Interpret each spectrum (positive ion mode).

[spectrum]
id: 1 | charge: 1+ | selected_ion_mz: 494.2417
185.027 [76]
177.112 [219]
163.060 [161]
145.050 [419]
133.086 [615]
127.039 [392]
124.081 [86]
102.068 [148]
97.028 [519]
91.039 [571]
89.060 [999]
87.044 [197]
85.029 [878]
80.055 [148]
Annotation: C22H40NO9S+; most likely C22H36O9S as [M+NH4]+. No structure assigned. It comes off at 373 s.
Possible structures for C22H36O9S [M+NH4]+ (probability): O=S(=O)(O)c1ccc(CCCCCCCCCCOC2OC(CO)C(O)C(O)C2O)cc1 (in silico): 10%; something else: 90%
Fragment ions: 185.027 C8H9O3S+; 177.112 C8H17O4+; 163.060 C6H11O5+; 145.050 C6H9O4+; 133.086 C6H13O3+; 127.039 C6H7O3+; 97.028 C5H5O2+; 91.039 C3H7O3+; 89.060 C4H9O2+; 87.044 C4H7O2+; 85.029 C4H5O2+

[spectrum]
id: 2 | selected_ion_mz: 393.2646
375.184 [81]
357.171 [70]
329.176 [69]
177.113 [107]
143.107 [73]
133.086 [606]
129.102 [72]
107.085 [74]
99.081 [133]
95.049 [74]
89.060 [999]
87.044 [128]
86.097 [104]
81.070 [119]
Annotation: Fragments with one fitting formula: 143.107 C8H15O2+, 133.086 C6H13O3+, 129.102 C6H13N2O+, 107.085 C8H11+, 99.081 C6H11O+, 95.049 C6H7O+, 89.060 C4H9O2+, 87.044 C4H7O2+, 86.097 C5H12N+, 81.070 C6H9+. Possible markers: 133.086 (polyethylene glycol unit), 89.060 (polyethylene glycol unit). It comes off at 359 s.

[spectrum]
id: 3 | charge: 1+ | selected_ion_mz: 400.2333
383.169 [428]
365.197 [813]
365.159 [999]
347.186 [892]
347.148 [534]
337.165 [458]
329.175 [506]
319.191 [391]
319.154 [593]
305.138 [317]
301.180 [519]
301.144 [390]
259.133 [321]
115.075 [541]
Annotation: C20H34NO7+; most likely C20H30O7 as [M+NH4]+. No structure assigned. It comes off at 374 s.
Fragment ions: 365.197 C20H29O6+; 347.186 C20H27O5+; 337.165 C18H25O6+; 329.175 C20H25O4+; 319.191 C19H27O4+; 319.154 C18H23O5+; 305.138 C17H21O5+; 301.180 C19H25O3+; 301.144 C18H21O4+; 115.075 C6H11O2+

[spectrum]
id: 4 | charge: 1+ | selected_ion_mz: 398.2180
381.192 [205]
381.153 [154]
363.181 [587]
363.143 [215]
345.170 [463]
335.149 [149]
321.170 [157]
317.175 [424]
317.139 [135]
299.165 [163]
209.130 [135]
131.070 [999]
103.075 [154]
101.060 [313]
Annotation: C20H32NO7+; most likely C20H28O7 as [M+NH4]+. No structure assigned. It comes off at 397 s.
Fragment ions: 381.192 C20H29O7+; 363.181 C20H27O6+; 345.170 C20H25O5+; 335.149 C18H23O6+; 321.170 C18H25O5+; 317.175 C19H25O4+; 317.139 C18H21O5+; 299.165 C19H23O3+; 131.070 C6H11O3+; 103.075 C5H11O2+; 101.060 C5H9O2+

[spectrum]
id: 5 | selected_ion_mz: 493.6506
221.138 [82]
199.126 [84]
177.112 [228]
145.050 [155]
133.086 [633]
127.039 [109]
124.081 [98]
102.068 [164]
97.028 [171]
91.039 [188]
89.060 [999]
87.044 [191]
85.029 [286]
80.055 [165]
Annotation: Fragments with one fitting formula: 145.050 C6H9O4+, 133.086 C6H13O3+, 127.039 C6H7O3+, 97.028 C5H5O2+, 91.039 C3H7O3+, 89.060 C4H9O2+, 87.044 C4H7O2+, 85.029 C4H5O2+. Possible markers: 133.086 (polyethylene glycol unit), 89.060 (polyethylene glycol unit). It comes off at 375 s.

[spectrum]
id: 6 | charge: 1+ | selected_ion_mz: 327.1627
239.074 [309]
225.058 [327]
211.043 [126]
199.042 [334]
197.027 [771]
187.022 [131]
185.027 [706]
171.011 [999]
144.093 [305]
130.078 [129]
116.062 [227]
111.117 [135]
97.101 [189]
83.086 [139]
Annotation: C17H27O4S+; most likely C17H26O4S as [M+H]+. No structure assigned. It comes off at 355 s.
Fragment ions: 239.074 C12H15O3S+; 225.058 C11H13O3S+; 211.043 C10H11O3S+; 199.042 C9H11O3S+; 197.027 C9H9O3S+; 185.027 C8H9O3S+; 171.011 C7H7O3S+; 144.093 C11H12+•; 130.078 C10H10+•; 116.062 C9H8+•; 111.117 C8H15+; 97.101 C7H13+; 83.086 C6H11+

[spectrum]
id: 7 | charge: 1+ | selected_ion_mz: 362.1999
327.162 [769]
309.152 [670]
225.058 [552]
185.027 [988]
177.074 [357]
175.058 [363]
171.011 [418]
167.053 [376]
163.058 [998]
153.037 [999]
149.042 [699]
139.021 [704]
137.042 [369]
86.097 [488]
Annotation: Ion formula probably C17H32NO5S+. Another ion of the same compound would help confirm this. It comes off at 402 s.
Fragment ions: 327.162 C17H27O4S+; 309.152 C17H25O3S+; 185.027 C8H9O3S+; 177.074 C11H13S+; 175.058 C11H11S+; 171.011 C7H7O3S+; 167.053 C9H11OS+; 163.058 C10H11S+; 153.037 C8H9OS+; 149.042 C9H9S+; 139.021 C7H7OS+; 137.042 C8H9S+; 86.097 C5H12N+

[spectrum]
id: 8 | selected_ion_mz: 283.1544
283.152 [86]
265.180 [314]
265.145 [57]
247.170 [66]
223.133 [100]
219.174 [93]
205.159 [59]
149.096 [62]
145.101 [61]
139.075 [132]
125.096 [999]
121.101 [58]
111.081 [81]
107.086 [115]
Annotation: C15H23O5+; most likely C15H22O5 as [M+H]+. No structure assigned. It comes off at 405 s.
Possible structures for C15H22O5 [M+H]+ (probability): artemisinin, CC1CCC2C(C)C(=O)OC3OC4(C)CCC1C32OO4: 15%; CC1CCC2C(C)C(=O)OC23C2OOC(C)(CCC13)O2: 5%; CC1CCC2CC(=O)OC3(C)OC4(C)CCC1C23OO4: 5%; CC1CCC2C(C)(C=O)OC3OC4(C)CCC1C32OO4: 4%; CC1C2(O)CC34CC(=O)OC3(CC(O)C4C)C1(C)CO2: 3%; something else: 68%
Fragment ions: 283.152 C15H23O5+ (precursor); 223.133 C13H19O3+; 205.159 C14H21O+; 149.096 C10H13O+; 145.101 C11H13+; 139.075 C8H11O2+; 125.096 C8H13O+; 121.101 C9H13+; 111.081 C7H11O+; 107.086 C8H11+

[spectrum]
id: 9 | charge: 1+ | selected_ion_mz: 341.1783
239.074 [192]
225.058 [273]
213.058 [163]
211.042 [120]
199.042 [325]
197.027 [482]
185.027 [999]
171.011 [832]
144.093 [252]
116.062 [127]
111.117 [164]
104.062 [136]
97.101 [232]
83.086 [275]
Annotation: Ion formula probably C18H29O4S+. It comes off at 382 s.
Fragment ions: 239.074 C12H15O3S+; 225.058 C11H13O3S+; 213.058 C10H13O3S+; 211.042 C10H11O3S+; 199.042 C9H11O3S+; 197.027 C9H9O3S+; 185.027 C8H9O3S+; 171.011 C7H7O3S+; 144.093 C11H12+•; 116.062 C9H8+•; 111.117 C8H15+; 104.062 C8H8+•; 97.101 C7H13+; 83.086 C6H11+

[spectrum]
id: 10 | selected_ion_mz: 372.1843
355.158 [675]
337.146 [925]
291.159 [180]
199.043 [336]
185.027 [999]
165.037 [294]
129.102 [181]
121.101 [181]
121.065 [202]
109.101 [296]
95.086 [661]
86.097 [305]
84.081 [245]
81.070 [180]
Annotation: Ion formula probably C18H30NO5S+. It comes off at 398 s.
Fragment ions: 355.158 C18H27O5S+; 291.159 C17H23O4+; 199.043 C9H11O3S+; 185.027 C8H9O3S+; 165.037 C9H9OS+; 121.101 C9H13+; 121.065 C8H9O+; 109.101 C8H13+; 95.086 C7H11+; 86.097 C5H12N+; 84.081 C5H10N+; 81.070 C6H9+

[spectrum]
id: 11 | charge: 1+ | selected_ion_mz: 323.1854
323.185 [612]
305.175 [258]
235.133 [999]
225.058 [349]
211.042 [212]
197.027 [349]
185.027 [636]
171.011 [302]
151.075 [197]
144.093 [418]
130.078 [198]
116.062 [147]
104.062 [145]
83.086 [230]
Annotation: Ion formula C18H27O5+; adduct and structure open. A better scan would help confirm this. It comes off at 384 s.
Fragment ions: 323.185 C18H27O5+ (precursor); 305.175 C18H25O4+; 235.133 C14H19O3+; 151.075 C9H11O2+; 144.093 C11H12+•; 130.078 C10H10+•; 116.062 C9H8+•; 104.062 C8H8+•; 83.086 C6H11+

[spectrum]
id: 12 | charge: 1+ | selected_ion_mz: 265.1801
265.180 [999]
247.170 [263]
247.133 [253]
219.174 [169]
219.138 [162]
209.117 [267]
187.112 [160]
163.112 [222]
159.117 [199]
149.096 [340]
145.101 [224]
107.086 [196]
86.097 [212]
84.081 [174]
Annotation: Neutral losses: H2O to 247.170, CH2O2 to 219.174, C2H6O to 219.138, C4H8 to 209.117. Fragments with one fitting formula: 163.112 C11H15O+, 159.117 C12H15+, 149.096 C10H13O+, 145.101 C11H13+, 107.086 C8H11+, 86.097 C5H12N+, 84.081 C5H10N+. Possible markers: 86.097 (leucine or isoleucine immonium), 84.081 (lysine or pipecolate immonium). It comes off at 406 s.

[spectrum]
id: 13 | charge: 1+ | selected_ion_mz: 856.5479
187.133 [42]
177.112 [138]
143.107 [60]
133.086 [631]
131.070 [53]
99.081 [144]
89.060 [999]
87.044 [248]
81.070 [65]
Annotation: Ion formula probably C38H82NO19+. It comes off at 364 s.
Possible structures for C38H78O19 [M+NH4]+ (probability): CCC(CO)(COCCOCCOCCOCCOCCOCCOCCOCCO)COCCOCCOCCOCCOCCOCCOCCOCCO (in silico): 8%; OCCOCCOCCOCCOCCOCCOCCOCCOCCCCOCCOCCOCCOCCOCCOCCOCCOCCOCCO: 4%; something else: 88%
Fragment ions: 187.133 C10H19O3+; 177.112 C8H17O4+; 143.107 C8H15O2+; 133.086 C6H13O3+; 131.070 C6H11O3+; 99.081 C6H11O+; 89.060 C4H9O2+; 87.044 C4H7O2+; 81.070 C6H9+

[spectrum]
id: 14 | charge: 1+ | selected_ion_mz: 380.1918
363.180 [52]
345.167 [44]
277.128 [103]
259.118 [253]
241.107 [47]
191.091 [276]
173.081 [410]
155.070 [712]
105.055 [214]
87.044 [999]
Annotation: Likely CC(O)CC(=O)OC(C)CC(=O)OC(C)CC(=O)OC(C)CC(=O)O (C16H26O9, [M+NH4]+). It comes off at 377 s.
Possible structures for C16H26O9 [M+NH4]+ (probability): CC(O)CC(=O)OC(C)CC(=O)OC(C)CC(=O)OC(C)CC(=O)O: 71%; something else: 29%
Fragment ions: 277.128 C12H21O7+; 259.118 C12H19O6+; 191.091 C8H15O5+; 173.081 C8H13O4+; 155.070 C8H11O3+; 105.055 C4H9O3+; 87.044 C4H7O2+

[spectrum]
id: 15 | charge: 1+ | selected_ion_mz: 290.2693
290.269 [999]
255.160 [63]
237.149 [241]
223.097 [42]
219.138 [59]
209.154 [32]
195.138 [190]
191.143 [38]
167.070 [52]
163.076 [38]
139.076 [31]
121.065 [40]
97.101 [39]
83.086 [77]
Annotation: Ion formula C16H36NO3+; adduct and structure open. A better scan would help confirm this. It comes off at 400 s.

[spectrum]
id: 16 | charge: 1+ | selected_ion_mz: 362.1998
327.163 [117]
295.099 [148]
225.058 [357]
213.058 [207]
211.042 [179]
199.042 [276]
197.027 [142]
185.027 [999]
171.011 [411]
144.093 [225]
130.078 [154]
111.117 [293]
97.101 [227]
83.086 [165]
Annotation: Candidate ion formulas, none certain: C17H32NO5S+, score 0.39. Neutral losses: H2O + NH3 to 327.163. Fragments with one fitting formula: 111.117 C8H15+, 97.101 C7H13+, 83.086 C6H11+. It comes off at 362 s.

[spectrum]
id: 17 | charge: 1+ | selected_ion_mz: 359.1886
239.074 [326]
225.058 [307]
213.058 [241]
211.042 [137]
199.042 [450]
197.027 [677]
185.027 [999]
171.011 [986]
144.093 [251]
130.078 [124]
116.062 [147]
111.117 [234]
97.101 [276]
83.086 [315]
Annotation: Reads as iron adduct ion (FeC17H35O4+). It comes off at 382 s.

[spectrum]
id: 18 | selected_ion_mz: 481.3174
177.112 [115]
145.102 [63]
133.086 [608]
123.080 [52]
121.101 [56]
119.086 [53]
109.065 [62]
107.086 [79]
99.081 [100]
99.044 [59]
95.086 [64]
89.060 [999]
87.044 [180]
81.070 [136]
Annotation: Candidate ion formulas, none certain: C27H45O7+, score 0.36. Fragments with one fitting formula: 145.102 C11H13+, 133.086 C6H13O3+, 123.080 C8H11O+, 121.101 C9H13+, 119.086 C9H11+, 109.065 C7H9O+, 107.086 C8H11+, 99.081 C6H11O+, 99.044 C5H7O2+, 95.086 C7H11+, 89.060 C4H9O2+, 87.044 C4H7O2+, 81.070 C6H9+. Possible markers: 133.086 (polyethylene glycol unit), 89.060 (polyethylene glycol unit). It comes off at 379 s.

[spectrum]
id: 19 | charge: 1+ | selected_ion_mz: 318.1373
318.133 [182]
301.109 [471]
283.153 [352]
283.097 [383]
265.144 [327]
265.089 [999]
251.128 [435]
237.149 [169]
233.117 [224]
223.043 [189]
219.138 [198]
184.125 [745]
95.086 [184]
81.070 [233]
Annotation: Ion formula probably C14H24NO5S+. A better scan would help confirm this. It comes off at 367 s.
Fragment ions: 265.089 C14H17O3S+; 251.128 C14H19O4+; 237.149 C14H21O3+; 233.117 C14H17O3+; 223.043 C11H11O3S+; 219.138 C14H19O2+; 95.086 C7H11+; 81.070 C6H9+

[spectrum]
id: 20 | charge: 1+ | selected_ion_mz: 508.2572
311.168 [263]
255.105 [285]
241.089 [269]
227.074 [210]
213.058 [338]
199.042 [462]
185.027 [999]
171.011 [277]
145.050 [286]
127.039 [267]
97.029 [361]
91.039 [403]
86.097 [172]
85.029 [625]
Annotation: Ion formula probably C23H42NO9S+. It comes off at 405 s.
Possible structures for C23H38O9S [M+NH4]+ (probability): O=S(=O)(O)c1ccc(CCCCCCCCCCCOC2OC(CO)C(O)C(O)C2O)cc1 (in silico): 16%; something else: 84%
Fragment ions: 311.168 C17H27O3S+; 255.105 C13H19O3S+; 241.089 C12H17O3S+; 227.074 C11H15O3S+; 213.058 C10H13O3S+; 199.042 C9H11O3S+; 185.027 C8H9O3S+; 171.011 C7H7O3S+; 145.050 C6H9O4+; 127.039 C6H7O3+; 97.029 C5H5O2+; 91.039 C3H7O3+; 85.029 C4H5O2+

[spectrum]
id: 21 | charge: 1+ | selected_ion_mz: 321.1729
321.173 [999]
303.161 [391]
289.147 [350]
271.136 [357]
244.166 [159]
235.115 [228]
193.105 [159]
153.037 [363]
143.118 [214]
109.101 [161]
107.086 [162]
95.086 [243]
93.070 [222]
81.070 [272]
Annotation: Neutral losses: CH4O to 289.147. Fragments with one fitting formula: 143.118 C7H15N2O+, 109.101 C8H13+, 107.086 C8H11+, 95.086 C7H11+, 93.070 C7H9+, 81.070 C6H9+. It comes off at 364 s.

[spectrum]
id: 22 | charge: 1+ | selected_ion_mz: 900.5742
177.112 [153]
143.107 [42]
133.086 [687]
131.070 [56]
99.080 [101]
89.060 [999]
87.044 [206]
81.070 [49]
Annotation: Ion formula probably C40H86NO20+. It comes off at 371 s.
Fragment ions: 177.112 C8H17O4+; 143.107 C8H15O2+; 133.086 C6H13O3+; 131.070 C6H11O3+; 99.080 C6H11O+; 89.060 C4H9O2+; 87.044 C4H7O2+; 81.070 C6H9+

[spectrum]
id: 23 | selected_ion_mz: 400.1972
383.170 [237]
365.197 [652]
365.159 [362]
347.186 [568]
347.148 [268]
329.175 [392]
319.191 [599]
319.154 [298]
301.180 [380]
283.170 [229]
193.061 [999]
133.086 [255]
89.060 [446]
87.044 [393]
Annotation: C19H30NO8+; most likely C19H26O8 as [M+NH4]+. No structure assigned. It comes off at 360 s.
Fragment ions: 383.170 C19H27O8+; 347.148 C19H23O6+; 319.154 C18H23O5+; 133.086 C6H13O3+; 89.060 C4H9O2+; 87.044 C4H7O2+

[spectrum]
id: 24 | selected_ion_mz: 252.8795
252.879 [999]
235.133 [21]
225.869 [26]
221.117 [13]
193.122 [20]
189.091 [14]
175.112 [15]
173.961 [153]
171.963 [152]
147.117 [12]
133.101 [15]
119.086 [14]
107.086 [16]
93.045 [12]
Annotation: Reads as inorganic or metal-containing ion. A better scan would help confirm this. It comes off at 376 s.

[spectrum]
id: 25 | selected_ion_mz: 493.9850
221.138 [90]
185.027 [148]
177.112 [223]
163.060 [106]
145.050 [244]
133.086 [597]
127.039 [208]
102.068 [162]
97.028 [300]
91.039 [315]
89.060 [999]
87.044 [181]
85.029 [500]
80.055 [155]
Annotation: Candidate ion formulas, none certain: C13H13NNaO16S+, score 0.12. Fragments with one fitting formula: 163.060 C6H11O5+, 145.050 C6H9O4+, 133.086 C6H13O3+, 127.039 C6H7O3+, 97.028 C5H5O2+, 91.039 C3H7O3+, 89.060 C4H9O2+, 87.044 C4H7O2+, 85.029 C4H5O2+. Possible markers: 133.086 (polyethylene glycol unit), 89.060 (polyethylene glycol unit). It comes off at 375 s.

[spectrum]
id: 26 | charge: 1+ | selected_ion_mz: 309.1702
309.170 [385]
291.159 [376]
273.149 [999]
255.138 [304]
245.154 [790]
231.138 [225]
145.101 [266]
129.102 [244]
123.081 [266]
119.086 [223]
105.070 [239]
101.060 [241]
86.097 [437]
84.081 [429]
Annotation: Neutral losses: H2O to 291.159, 2 H2O to 273.149, 3 H2O to 255.138, CH2O2 + H2O to 245.154. Fragments with one fitting formula: 145.101 C11H13+, 129.102 C6H13N2O+, 123.081 C8H11O+, 119.086 C9H11+, 105.070 C8H9+, 101.060 C5H9O2+, 86.097 C5H12N+, 84.081 C5H10N+. Possible markers: 86.097 (leucine or isoleucine immonium), 84.081 (lysine or pipecolate immonium). It comes off at 395 s.

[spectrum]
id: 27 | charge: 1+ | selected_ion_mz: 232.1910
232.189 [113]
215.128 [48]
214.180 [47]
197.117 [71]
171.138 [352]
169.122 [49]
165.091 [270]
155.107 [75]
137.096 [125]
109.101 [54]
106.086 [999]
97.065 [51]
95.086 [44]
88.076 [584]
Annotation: Tentatively N,N-bis(2-hydroxyethyl)octanamide, CCCCCCCC(=O)N(CCO)CCO (C12H25NO3, [M+H]+). It comes off at 394 s.
Possible structures for C12H25NO3 [M+H]+ (probability): N,N-bis(2-hydroxyethyl)octanamide, CCCCCCCC(=O)N(CCO)CCO: 61%; something else: 39%
Fragment ions: 232.189 C12H26NO3+ (precursor); 214.180 C12H24NO2+; 171.138 C10H19O2+; 169.122 C10H17O2+; 155.107 C9H15O2+; 137.096 C9H13O+; 109.101 C8H13+; 106.086 C4H12NO2+; 97.065 C6H9O+; 95.086 C7H11+; 88.076 C4H10NO+

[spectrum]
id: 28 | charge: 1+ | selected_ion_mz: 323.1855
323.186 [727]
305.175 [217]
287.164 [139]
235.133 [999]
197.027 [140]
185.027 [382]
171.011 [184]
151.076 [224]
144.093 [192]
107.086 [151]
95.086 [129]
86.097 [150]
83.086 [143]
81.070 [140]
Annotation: Neutral losses: H2O to 305.175, 2 H2O to 287.164. Fragments with one fitting formula: 151.076 C9H11O2+, 107.086 C8H11+, 95.086 C7H11+, 86.097 C5H12N+, 83.086 C6H11+, 81.070 C6H9+. It comes off at 407 s.

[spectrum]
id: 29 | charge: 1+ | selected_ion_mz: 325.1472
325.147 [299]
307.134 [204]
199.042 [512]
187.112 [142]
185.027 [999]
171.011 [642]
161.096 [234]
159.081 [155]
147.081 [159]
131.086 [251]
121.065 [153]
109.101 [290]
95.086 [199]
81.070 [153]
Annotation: Candidate ion formulas, none certain: C17H25O4S+, score 0.82. The first would be C17H24O4S as [M+H]+. Under C17H25O4S+: fragments: 199.042 C9H11O3S+, 187.112 C13H15O+, 185.027 C8H9O3S+, 171.011 C7H7O3S+, 161.096 C11H13O+, 159.081 C11H11O+, 147.081 C10H11O+, 131.086 C10H11+, 121.065 C8H9O+, 109.101 C8H13+, 95.086 C7H11+, 81.070 C6H9+. It comes off at 361 s.

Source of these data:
Source given for the study: environmental samples
Mass spectrometer: Q Exactive
Study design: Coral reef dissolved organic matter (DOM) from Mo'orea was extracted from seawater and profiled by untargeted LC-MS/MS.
Method: Q Exactive LC-MS/MS, PPL extract
Material: seawater DOM (PPL extract)
Setting: coral reef, Mo'orea
Dataset: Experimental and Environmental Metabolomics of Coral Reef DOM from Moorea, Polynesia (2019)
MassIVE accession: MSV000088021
